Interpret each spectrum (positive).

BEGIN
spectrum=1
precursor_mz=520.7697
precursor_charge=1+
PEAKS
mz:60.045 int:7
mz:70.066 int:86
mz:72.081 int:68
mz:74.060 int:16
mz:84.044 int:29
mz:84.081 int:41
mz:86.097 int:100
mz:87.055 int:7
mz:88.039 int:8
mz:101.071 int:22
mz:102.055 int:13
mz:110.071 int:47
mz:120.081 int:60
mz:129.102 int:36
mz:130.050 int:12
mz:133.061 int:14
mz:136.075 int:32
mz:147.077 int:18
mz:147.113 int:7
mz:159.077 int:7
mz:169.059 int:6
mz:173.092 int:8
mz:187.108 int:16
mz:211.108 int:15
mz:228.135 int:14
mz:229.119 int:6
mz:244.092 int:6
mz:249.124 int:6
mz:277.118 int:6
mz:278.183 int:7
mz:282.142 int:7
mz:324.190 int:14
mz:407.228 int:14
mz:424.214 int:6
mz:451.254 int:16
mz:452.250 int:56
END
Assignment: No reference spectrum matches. Formula: undetermined. By mass alone: 173.092 C7H13N2O3+, 159.077 C6H11N2O3+, 147.113 C6H15N2O2+, 147.077 C5H11N2O3+, 130.050 C5H8NO3+, 120.081 C8H10N+, 110.071 C5H8N3+, 102.055 C4H8NO2+, 101.071 C4H9N2O+, 88.039 C3H6NO2+, 87.055 C3H7N2O+, 86.097 C5H12N+, 84.081 C5H10N+, 84.044 C4H6NO+, 74.060 C3H8NO+, 72.081 C4H10N+, 70.066 C4H8N+, 60.045 C2H6NO+. RT = 2.2 min

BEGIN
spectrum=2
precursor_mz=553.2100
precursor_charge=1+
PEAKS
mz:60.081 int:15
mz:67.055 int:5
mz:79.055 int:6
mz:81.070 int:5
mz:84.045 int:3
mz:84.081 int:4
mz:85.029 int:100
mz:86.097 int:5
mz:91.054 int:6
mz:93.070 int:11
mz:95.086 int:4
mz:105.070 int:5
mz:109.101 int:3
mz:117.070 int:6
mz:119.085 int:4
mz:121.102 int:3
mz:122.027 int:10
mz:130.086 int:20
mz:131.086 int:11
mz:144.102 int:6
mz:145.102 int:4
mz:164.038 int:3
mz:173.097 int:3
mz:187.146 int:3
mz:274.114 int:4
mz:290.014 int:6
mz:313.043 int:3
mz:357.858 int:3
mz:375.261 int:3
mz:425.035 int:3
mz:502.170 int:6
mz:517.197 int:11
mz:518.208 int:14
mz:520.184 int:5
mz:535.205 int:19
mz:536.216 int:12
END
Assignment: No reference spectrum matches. Formula: undetermined. By mass alone: 144.102 C7H14NO2+, 131.086 C10H11+, 130.086 C6H12NO2+, 117.070 C9H9+, 93.070 C7H9+, 91.054 C7H7+, 85.029 C4H5O2+, 81.070 C6H9+, 79.055 C6H7+, 60.081 C3H10N+. RT = 4.7 min

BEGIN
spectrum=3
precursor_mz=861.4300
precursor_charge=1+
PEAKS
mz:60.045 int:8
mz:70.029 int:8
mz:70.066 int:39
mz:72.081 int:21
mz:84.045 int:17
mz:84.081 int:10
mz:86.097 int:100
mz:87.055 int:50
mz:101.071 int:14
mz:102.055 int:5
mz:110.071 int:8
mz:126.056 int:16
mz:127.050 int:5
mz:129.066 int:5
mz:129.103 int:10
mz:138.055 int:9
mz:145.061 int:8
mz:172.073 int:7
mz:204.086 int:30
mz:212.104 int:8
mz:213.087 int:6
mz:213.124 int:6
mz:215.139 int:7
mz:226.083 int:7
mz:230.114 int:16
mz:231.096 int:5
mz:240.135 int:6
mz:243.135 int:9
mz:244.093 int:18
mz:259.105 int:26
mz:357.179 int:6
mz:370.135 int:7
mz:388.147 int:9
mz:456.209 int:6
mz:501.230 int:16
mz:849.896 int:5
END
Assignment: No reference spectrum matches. Formula: undetermined. By mass alone: 145.061 C5H9N2O3+, 138.055 C7H8NO2+, 129.066 C5H9N2O2+, 127.050 C5H7N2O2+, 126.056 C6H8NO2+, 110.071 C5H8N3+, 102.055 C4H8NO2+, 101.071 C4H9N2O+, 87.055 C3H7N2O+, 86.097 C5H12N+, 84.081 C5H10N+, 84.045 C4H6NO+, 72.081 C4H10N+, 70.066 C4H8N+, 70.029 C3H4NO+, 60.045 C2H6NO+. RT = 2.7 min

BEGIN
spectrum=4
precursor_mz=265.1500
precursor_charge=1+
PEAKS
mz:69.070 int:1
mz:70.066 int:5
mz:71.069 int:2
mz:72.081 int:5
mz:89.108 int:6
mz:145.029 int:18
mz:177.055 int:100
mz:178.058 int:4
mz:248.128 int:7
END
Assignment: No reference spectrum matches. Formula: undetermined. By mass alone: 89.108 C4H13N2+, 72.081 C4H10N+, 70.066 C4H8N+. RT = 3.8 min

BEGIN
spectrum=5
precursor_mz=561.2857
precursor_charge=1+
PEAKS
mz:70.065 int:80 (C4H8N+)
mz:72.081 int:85 (C4H10N+)
mz:84.045 int:27 (C4H6NO+)
mz:84.081 int:20 (C5H10N+)
mz:86.097 int:100 (C5H12N+)
mz:87.056 int:11 (C3H7N2O+)
mz:101.071 int:20 (C4H9N2O+)
mz:102.055 int:23 (C4H8NO2+)
mz:110.071 int:29 (C5H8N3+)
mz:116.071 int:9 (C5H10NO2+)
mz:129.102 int:39
mz:130.086 int:8 (C6H12NO2+)
mz:147.113 int:13 (C6H15N2O2+)
mz:157.134 int:13 (C8H17N2O+)
mz:159.076 int:11 (C6H11N2O3+)
mz:159.092 int:8 (C10H11N2+)
mz:173.128 int:10 (C8H17N2O2+)
mz:175.119 int:10 (C6H15N4O2+)
mz:183.114 int:9 (C9H15N2O2+)
mz:185.092 int:9 (C8H13N2O3+)
mz:185.128 int:8 (C9H17N2O2+)
mz:187.072 int:10 (C7H11N2O4+)
mz:188.070 int:9 (C11H10NO2+)
mz:201.087 int:9 (C8H13N2O4+)
mz:201.124 int:8 (C9H17N2O3+)
mz:213.124 int:45 (C10H17N2O3+)
mz:215.140 int:8 (C10H19N2O3+)
mz:229.119 int:9 (C10H17N2O4+)
mz:244.093 int:11 (C9H14N3O5+)
mz:258.108 int:7 (C10H16N3O5+)
mz:272.172 int:24 (C11H22N5O3+)
mz:273.175 int:8
mz:277.027 int:34
mz:305.154 int:8
mz:310.176 int:40 (C15H24N3O4+)
mz:343.163 int:10
END
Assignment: Likely formula C23H40N6O10 ([M+H]+, ion C23H41N6O10+). A better scan would help confirm this. (p = 0.75). RT = 0.6 min

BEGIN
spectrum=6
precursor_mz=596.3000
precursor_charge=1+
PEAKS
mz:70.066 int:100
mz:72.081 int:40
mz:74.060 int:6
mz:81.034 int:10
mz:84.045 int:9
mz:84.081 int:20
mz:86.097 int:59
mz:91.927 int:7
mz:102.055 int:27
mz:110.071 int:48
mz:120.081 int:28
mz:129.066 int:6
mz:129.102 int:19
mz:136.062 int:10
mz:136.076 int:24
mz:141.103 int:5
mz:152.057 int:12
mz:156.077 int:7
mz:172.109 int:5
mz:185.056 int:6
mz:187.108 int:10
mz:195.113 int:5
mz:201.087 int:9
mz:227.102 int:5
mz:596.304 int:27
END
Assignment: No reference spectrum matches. Formula: undetermined. By mass alone: 156.077 C6H10N3O2+, 136.076 C8H10NO+, 136.062 C5H6N5+, 129.066 C5H9N2O2+, 120.081 C8H10N+, 110.071 C5H8N3+, 102.055 C4H8NO2+, 86.097 C5H12N+, 84.081 C5H10N+, 84.045 C4H6NO+, 81.034 C5H5O+, 74.060 C3H8NO+, 72.081 C4H10N+, 70.066 C4H8N+. RT = 2.2 min

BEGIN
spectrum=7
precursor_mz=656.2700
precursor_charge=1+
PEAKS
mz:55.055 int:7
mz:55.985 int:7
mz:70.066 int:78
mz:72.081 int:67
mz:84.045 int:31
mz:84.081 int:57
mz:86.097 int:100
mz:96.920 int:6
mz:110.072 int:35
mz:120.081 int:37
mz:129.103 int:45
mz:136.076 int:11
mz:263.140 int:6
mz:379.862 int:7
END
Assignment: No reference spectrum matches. Formula: undetermined. By mass alone: 136.076 C8H10NO+, 120.081 C8H10N+, 110.072 C5H8N3+, 86.097 C5H12N+, 84.081 C5H10N+, 84.045 C4H6NO+, 72.081 C4H10N+, 70.066 C4H8N+, 55.055 C4H7+. RT = 4.9 min

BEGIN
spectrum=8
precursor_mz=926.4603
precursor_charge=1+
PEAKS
mz:70.066 int:100 (C4H8N+)
mz:72.081 int:60 (C4H10N+)
mz:86.097 int:59 (C5H12N+)
mz:87.056 int:7 (C3H7N2O+)
mz:98.061 int:4 (C5H8NO+)
mz:101.071 int:7 (C4H9N2O+)
mz:126.055 int:5 (C6H8NO2+)
mz:129.102 int:17
mz:136.076 int:5 (C8H10NO+)
mz:136.883 int:4
mz:147.077 int:31 (C5H11N2O3+)
mz:155.082 int:5 (C7H11N2O2+)
mz:167.083 int:4
mz:186.088 int:7 (C7H12N3O3+)
mz:200.140 int:11
mz:212.103 int:96
mz:213.088 int:6
mz:213.107 int:10
mz:214.120 int:8
mz:225.099 int:7 (C9H13N4O3+)
mz:226.081 int:5
mz:243.110 int:9
mz:260.161 int:11
mz:280.164 int:5
mz:296.172 int:10 (C13H22N5O3+)
mz:297.156 int:29
mz:324.167 int:5
mz:325.188 int:19
mz:471.258 int:49
mz:472.262 int:8
mz:537.873 int:5
mz:926.464 int:7 (C39H69N9NaO13S+ precursor)
END
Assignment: Best ion formula, uncertain: C39H69N9NaO13S+. Another ion of the same compound would help confirm this. (p = 0.63). RT = 3.0 min

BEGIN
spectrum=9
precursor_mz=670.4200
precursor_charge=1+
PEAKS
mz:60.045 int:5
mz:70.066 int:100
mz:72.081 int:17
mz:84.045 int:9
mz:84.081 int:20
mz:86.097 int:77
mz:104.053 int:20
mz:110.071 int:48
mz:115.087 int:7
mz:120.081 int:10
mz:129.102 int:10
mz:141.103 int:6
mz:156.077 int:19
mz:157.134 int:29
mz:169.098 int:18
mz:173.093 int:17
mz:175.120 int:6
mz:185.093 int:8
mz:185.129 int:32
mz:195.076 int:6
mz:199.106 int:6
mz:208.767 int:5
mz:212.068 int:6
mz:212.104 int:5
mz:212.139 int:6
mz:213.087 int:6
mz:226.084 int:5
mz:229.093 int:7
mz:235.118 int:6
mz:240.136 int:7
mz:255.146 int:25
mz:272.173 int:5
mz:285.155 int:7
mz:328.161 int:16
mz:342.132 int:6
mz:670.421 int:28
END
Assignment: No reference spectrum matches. Formula: undetermined. By mass alone: 169.098 C8H13N2O2+, 157.134 C8H17N2O+, 156.077 C6H10N3O2+, 141.103 C7H13N2O+, 120.081 C8H10N+, 115.087 C5H11N2O+, 110.071 C5H8N3+, 86.097 C5H12N+, 84.081 C5H10N+, 84.045 C4H6NO+, 72.081 C4H10N+, 70.066 C4H8N+, 60.045 C2H6NO+. RT = 2.3 min

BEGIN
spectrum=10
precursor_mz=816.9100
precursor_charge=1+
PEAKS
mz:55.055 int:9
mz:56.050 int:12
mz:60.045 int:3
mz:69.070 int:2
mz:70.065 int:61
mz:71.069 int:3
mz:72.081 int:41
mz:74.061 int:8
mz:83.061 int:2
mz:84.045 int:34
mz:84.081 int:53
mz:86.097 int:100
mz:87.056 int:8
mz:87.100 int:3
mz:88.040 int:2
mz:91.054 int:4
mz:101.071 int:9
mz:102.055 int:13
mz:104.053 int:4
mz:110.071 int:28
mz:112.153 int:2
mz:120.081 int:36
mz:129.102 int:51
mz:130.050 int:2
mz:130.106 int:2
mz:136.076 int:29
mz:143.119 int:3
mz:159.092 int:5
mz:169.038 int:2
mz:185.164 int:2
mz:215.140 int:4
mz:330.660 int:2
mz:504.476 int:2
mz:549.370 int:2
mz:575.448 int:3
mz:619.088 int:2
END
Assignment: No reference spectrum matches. Formula: undetermined. By mass alone: 136.076 C8H10NO+, 120.081 C8H10N+, 110.071 C5H8N3+, 102.055 C4H8NO2+, 101.071 C4H9N2O+, 87.056 C3H7N2O+, 86.097 C5H12N+, 84.081 C5H10N+, 84.045 C4H6NO+, 74.061 C3H8NO+, 72.081 C4H10N+, 70.065 C4H8N+, 56.050 C3H6N+, 55.055 C4H7+. RT = 4.5 min

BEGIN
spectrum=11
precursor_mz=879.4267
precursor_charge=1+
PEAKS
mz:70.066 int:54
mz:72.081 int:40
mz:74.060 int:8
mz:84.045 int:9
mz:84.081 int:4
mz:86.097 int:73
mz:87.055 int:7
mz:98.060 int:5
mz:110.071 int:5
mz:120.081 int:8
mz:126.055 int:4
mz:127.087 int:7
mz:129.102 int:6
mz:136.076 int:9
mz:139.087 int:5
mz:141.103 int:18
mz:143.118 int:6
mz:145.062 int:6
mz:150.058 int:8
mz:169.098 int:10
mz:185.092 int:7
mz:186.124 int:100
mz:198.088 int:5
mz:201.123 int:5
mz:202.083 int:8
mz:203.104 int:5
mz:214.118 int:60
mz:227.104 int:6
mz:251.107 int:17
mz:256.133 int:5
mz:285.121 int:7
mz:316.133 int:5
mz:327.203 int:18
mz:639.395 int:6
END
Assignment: Best ion formula, uncertain: C39H60N9O14+. The selected precursor is its M+1 isotope peak. (p = 0.55). RT = 2.8 min

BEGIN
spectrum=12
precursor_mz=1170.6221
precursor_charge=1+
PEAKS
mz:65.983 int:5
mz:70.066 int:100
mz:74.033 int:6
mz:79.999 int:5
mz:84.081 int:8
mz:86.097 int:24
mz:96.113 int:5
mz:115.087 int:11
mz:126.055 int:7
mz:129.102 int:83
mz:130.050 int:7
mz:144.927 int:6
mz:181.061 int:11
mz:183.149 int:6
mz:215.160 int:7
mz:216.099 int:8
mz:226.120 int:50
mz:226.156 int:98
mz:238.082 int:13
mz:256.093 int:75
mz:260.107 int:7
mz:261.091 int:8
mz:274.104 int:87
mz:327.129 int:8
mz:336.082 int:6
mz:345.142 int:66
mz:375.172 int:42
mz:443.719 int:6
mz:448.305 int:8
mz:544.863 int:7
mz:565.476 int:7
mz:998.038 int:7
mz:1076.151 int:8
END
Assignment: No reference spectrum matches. Formula: undetermined. By mass alone: 130.050 C5H8NO3+, 126.055 C6H8NO2+, 115.087 C5H11N2O+, 86.097 C5H12N+, 84.081 C5H10N+, 70.066 C4H8N+. RT = 3.2 min

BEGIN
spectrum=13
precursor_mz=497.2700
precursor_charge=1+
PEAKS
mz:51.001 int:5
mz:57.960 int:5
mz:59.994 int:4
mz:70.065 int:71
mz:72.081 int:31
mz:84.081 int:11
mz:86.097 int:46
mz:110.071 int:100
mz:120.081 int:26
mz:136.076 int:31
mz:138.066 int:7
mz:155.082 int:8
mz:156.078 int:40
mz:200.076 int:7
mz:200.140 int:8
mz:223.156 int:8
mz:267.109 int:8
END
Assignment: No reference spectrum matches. Formula: undetermined. By mass alone: 155.082 C7H11N2O2+, 138.066 C6H8N3O+, 136.076 C8H10NO+, 120.081 C8H10N+, 110.071 C5H8N3+, 86.097 C5H12N+, 84.081 C5H10N+, 72.081 C4H10N+, 70.065 C4H8N+. RT = 0.7 min

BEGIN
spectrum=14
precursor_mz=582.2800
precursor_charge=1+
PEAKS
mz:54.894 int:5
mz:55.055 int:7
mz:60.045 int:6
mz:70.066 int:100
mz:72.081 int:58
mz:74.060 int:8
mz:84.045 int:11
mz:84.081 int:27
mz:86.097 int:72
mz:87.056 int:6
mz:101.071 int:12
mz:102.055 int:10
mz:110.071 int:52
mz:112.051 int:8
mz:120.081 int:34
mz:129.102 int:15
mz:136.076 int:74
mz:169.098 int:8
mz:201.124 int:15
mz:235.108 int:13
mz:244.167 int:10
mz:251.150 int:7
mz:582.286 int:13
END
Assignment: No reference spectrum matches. Formula: undetermined. By mass alone: 120.081 C8H10N+, 112.051 C4H6N3O+, 110.071 C5H8N3+, 102.055 C4H8NO2+, 101.071 C4H9N2O+, 87.056 C3H7N2O+, 86.097 C5H12N+, 84.081 C5H10N+, 84.045 C4H6NO+, 74.060 C3H8NO+, 72.081 C4H10N+, 70.066 C4H8N+, 60.045 C2H6NO+, 55.055 C4H7+. RT = 2.2 min

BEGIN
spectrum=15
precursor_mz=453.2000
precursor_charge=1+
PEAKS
mz:62.082 int:6
mz:70.066 int:65 (C4H8N+)
mz:72.081 int:37 (C4H10N+)
mz:74.060 int:9 (C3H8NO+)
mz:84.045 int:14 (C4H6NO+)
mz:84.081 int:28 (C5H10N+)
mz:86.097 int:64 (C5H12N+)
mz:102.055 int:15 (C4H8NO2+)
mz:104.136 int:6
mz:110.072 int:46 (C5H8N3+)
mz:120.081 int:100 (C8H10N+)
mz:129.102 int:32
mz:136.076 int:29 (C8H10NO+)
mz:156.077 int:10 (C6H10N3O2+)
mz:166.087 int:12 (C9H12NO2+)
mz:177.103 int:34 (C10H13N2O+)
mz:187.144 int:7 (C9H19N2O2+)
mz:199.783 int:7
mz:239.037 int:6
mz:353.179 int:13
mz:353.950 int:7
END
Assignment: Best ion formula, uncertain: C20H29N4O8+. A better scan would help confirm this. (p = 0.66). RT = 1.2 min

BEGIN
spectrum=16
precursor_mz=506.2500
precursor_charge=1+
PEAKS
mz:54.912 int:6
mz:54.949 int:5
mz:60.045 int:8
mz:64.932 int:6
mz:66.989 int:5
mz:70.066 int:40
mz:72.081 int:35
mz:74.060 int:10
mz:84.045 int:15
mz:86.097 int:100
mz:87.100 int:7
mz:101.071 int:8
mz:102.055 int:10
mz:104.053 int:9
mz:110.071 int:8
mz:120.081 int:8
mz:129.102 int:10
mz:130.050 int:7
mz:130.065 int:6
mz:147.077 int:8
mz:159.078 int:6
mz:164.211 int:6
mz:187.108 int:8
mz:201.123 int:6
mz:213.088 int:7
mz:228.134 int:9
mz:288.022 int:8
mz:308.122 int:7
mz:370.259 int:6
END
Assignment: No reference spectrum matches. Ranked ion formulas (unconfirmed): C25H36N3O8+, score 0.29. By mass alone: 130.065 C9H8N+, 130.050 C5H8NO3+, 120.081 C8H10N+, 110.071 C5H8N3+, 102.055 C4H8NO2+, 101.071 C4H9N2O+, 86.097 C5H12N+, 84.045 C4H6NO+, 74.060 C3H8NO+, 72.081 C4H10N+, 70.066 C4H8N+, 60.045 C2H6NO+. RT = 1.0 min

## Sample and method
Sample origin: Mus musculus
Acquired on: Q Exactive
Preparation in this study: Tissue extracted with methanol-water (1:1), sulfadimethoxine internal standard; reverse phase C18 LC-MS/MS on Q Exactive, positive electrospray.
Material: jejunum
Extract: methanol-water (1:1)
Method: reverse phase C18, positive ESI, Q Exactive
Title: ABX 3D Mouse Plates 1-16
